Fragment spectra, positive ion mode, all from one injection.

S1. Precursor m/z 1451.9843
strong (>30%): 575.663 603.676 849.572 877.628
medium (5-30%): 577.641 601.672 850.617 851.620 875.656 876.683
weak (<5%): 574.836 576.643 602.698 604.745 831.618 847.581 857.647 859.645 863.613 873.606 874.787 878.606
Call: Best ion formula, uncertain: C79H146NaO17P2+. A better scan would help confirm this. Much of the strong signal is not assigned to this ion. Eluted at 67.3 min.

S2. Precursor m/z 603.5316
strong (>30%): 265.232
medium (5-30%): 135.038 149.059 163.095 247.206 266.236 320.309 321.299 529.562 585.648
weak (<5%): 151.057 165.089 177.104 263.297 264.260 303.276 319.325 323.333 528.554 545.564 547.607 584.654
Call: Best ion formula, uncertain: C39H71O4+. Eluted at 67.4 min.

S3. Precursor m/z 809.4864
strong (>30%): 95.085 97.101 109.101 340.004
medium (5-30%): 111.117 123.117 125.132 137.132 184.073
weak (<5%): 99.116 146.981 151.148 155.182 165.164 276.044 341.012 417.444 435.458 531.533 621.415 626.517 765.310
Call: Low-mass fragments fit 137.132 C10H17+, 125.132 C9H17+, 123.117 C9H15+, 111.117 C8H15+, 109.101 C8H13+, 97.101 C7H13+, 95.085 C7H11+. No formula scored well. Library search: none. Eluted at 67.4 min.

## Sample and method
Organism: Homo sapiens
Acquired on: LTQ Orbitrap Velos
Time: 7 hours
Material: Calu-3 2B4 cells
Method: lipidomics, positive mode
Treatment: MERS-CoV delta35 mutant infection
Title: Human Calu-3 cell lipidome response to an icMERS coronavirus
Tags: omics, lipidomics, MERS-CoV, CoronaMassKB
